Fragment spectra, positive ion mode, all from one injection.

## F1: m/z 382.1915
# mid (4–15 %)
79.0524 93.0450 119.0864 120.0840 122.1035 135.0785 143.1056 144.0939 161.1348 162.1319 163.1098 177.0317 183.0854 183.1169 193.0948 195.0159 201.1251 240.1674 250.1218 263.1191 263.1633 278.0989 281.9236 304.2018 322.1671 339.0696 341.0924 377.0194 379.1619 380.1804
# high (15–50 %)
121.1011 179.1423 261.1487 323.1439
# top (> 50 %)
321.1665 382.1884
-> Tentative composition C18H30NaO7+. The selected precursor is its M+1 isotope peak. Retention time: 280 s.

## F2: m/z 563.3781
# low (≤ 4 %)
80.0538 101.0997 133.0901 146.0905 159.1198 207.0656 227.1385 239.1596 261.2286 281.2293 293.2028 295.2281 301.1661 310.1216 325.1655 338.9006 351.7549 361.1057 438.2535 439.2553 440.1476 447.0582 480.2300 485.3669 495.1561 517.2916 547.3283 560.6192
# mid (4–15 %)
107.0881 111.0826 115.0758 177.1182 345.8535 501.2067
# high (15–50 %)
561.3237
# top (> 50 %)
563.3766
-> Ion formula C27H56NaO10+; adduct and structure open. Another ion of the same compound would help confirm this. Retention time: 281 s.

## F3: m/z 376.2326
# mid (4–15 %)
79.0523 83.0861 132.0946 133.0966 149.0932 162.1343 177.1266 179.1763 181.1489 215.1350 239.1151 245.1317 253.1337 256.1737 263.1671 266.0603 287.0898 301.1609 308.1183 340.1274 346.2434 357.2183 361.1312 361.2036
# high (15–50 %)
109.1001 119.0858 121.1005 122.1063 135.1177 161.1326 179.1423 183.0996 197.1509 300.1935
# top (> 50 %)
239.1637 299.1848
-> Likely formula C18H30O7 ([M+NH4]+, ion C18H34NO7+). A better scan would help confirm this. Retention time: 282 s.
Annotated peaks: m/z 83.0861 C6H11+ | m/z 109.1001 C8H13+ | m/z 119.0858 C9H11+ | m/z 121.1005 C9H13+ | m/z 161.1326 C12H17+ | m/z 177.1266 C12H17O+ | m/z 179.1423 C12H19O+ | m/z 239.1637 C14H23O3+ | m/z 299.1848 C16H27O5+ (loss of C2H7NO2)

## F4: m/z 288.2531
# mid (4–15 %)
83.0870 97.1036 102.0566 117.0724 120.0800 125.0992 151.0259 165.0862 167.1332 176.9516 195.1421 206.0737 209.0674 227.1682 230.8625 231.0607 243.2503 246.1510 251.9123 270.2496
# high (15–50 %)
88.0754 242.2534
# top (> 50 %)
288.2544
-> Tentative composition C16H34NO3+. Retention time: 282 s.

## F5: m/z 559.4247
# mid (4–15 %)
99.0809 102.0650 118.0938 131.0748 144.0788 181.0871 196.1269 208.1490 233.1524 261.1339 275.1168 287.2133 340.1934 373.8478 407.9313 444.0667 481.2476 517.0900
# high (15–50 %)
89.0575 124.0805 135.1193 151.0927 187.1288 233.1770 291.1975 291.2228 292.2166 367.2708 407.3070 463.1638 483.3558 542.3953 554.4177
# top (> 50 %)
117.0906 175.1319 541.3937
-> Fragments with one fitting formula: 102.0650 C3H8N3O+, 99.0809 C6H11O+. Retention time: 282 s.

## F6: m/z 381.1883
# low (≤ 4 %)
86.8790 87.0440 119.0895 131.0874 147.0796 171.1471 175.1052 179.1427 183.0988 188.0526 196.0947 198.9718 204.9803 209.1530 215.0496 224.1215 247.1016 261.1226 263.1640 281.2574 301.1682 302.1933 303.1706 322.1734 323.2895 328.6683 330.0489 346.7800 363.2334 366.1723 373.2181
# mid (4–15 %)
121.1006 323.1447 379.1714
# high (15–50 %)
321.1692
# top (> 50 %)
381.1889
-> Tentative composition C18H30NaO7+. Retention time: 283 s.

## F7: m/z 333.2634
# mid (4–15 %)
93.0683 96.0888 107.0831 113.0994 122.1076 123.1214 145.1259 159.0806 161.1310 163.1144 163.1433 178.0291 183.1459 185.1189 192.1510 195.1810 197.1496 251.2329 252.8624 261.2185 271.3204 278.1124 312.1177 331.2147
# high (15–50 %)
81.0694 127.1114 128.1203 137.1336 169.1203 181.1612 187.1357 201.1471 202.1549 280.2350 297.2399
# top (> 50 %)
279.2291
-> Tentative composition C18H37O5+. A better scan would help confirm this. Retention time: 285 s.

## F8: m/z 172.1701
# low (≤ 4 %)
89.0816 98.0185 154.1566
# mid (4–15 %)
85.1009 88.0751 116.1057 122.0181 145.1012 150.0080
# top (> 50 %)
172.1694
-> Likely formula C10H21NO ([M+H]+, ion C10H22NO+). Retention time: 287 s.

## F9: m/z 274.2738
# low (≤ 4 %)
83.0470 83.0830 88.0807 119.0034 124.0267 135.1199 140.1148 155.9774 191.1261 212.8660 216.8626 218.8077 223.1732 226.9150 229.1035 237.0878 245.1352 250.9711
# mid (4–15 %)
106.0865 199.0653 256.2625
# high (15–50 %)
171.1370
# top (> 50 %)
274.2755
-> Tentative composition C16H36NO2+. Retention time: 287 s.

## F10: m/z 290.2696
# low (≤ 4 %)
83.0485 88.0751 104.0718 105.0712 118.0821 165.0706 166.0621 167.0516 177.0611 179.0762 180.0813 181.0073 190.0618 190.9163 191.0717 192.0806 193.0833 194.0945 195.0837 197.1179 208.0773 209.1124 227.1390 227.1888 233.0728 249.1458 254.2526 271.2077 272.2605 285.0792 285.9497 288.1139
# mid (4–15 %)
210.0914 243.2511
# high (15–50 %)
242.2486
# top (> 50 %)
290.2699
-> Tentative composition C16H36NO3+. Retention time: 293 s.
Annotated peaks: m/z 83.0485 C5H7O+ | m/z 242.2486 C15H32NO+ (loss of CH4O2) | m/z 290.2699 C16H36NO3+ (precursor)

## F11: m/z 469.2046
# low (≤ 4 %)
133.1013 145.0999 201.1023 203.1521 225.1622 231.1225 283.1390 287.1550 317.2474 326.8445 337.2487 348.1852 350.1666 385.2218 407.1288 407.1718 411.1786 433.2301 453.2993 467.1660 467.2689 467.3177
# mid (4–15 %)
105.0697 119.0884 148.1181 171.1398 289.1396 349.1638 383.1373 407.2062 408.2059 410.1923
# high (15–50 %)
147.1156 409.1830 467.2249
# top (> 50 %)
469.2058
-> Tentative composition C21H34NaO10+. Retention time: 293 s.
Annotated peaks: m/z 105.0697 C8H9+ | m/z 145.0999 C11H13+ | m/z 147.1156 C11H15+ | m/z 231.1225 C11H19O5+ | m/z 283.1390 C11H23O8+ | m/z 289.1396 C15H22NaO4+ | m/z 349.1638 C19H25O6+ | m/z 385.2218 C20H33O7+ (loss of CHNaO3) | m/z 409.1830 C19H30NaO8+ (loss of C2H4O2) | m/z 469.2058 C21H34NaO10+ (precursor)

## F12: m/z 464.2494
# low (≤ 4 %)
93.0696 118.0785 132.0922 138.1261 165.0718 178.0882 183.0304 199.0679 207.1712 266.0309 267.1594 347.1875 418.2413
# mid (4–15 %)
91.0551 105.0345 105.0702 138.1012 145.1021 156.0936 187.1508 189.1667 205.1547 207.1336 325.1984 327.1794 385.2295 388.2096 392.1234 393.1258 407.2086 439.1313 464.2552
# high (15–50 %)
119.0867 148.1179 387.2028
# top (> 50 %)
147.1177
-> Tentative composition C21H38NO10+. A better scan would help confirm this. Retention time: 293 s.

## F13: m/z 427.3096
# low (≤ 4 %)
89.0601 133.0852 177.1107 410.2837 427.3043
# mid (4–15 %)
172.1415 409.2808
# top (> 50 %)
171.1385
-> Fragments with one fitting formula: 171.1385 C10H19O2+. Ranked ion formulas (unconfirmed): C22H43N4O2S+ (score 0.26, explains 62%). Retention time: 295 s.

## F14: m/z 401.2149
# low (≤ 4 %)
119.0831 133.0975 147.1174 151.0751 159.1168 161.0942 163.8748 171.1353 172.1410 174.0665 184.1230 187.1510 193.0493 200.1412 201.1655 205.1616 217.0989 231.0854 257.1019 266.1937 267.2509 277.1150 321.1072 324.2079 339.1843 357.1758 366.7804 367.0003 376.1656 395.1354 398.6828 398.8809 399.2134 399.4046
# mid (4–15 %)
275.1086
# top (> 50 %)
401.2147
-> Likely formula C18H34O8 ([M+Na]+, ion C18H34NaO8+). Class: Carboxylic acids and derivatives. A better scan would help confirm this. Retention time: 297 s.
Annotated peaks: m/z 147.1174 C11H15+ | m/z 151.0751 C9H11O2+ | m/z 159.1168 C12H15+ | m/z 161.0942 C9H14NaO+ | m/z 174.0665 C11H10O2+• | m/z 193.0493 C10H9O4+ | m/z 231.0854 C10H15O6+ | m/z 275.1086 C10H20NaO7+ | m/z 401.2147 C18H34NaO8+ (precursor)
Possible structures for C18H34O8 [M+Na]+ (probability): CCCCCCCC(=O)OCCOCCOCCOCCOCC(=O)O 44% | CCCCC(CC)C(=O)OCCOCCOCCOCCOCC(=O)O 23% | other 33%

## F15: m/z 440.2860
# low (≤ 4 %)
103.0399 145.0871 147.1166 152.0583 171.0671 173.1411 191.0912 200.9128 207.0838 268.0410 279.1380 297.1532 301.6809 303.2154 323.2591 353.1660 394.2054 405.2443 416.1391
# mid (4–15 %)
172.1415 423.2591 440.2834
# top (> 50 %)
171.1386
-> [M+NH4]+ of C20H38O9, probably CCCCCCCC(=O)OCCOCCOCCOCCOCCOCC(=O)O. A better scan would help confirm this. Retention time: 298 s.
Annotated peaks: m/z 171.1386 C10H19O2+ from *CCOC(=O)CCCCCCC | m/z 423.2591 C20H39O9+ (loss of NH3) | m/z 440.2834 C20H42NO9+ (precursor)
Possible structures for C20H38O9 [M+NH4]+ (probability): CCCCCCCC(=O)OCCOCCOCCOCCOCCOCC(=O)O 72% | other 28%

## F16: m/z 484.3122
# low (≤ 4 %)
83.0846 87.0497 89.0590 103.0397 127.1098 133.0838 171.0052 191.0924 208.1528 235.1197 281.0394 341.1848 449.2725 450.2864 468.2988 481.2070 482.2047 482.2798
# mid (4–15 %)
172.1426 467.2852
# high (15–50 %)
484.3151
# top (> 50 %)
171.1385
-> [M+NH4]+ of C22H42O10, probably CCCCCCCC(=O)OCCOCCOCCOCCOCCOCCOCC(=O)O. Retention time: 298 s.
Annotated peaks: m/z 171.1385 C10H19O2+ from *CCOC(=O)CCCCCCC | m/z 467.2852 C22H43O10+ (loss of NH3) | m/z 484.3151 C22H46NO10+ (precursor)
Possible structures for C22H42O10 [M+NH4]+ (probability): CCCCCCCC(=O)OCCOCCOCCOCCOCCOCCOCC(=O)O 77% | other 23%

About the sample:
Source: Homo sapiens
Mass spectrometer: maXis
Study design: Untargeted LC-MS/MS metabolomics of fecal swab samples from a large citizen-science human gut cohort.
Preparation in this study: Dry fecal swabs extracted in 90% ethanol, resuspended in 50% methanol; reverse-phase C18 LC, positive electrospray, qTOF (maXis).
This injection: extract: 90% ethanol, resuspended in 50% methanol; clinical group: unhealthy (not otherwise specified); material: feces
Study: AmericanGut3K dataset
MassIVE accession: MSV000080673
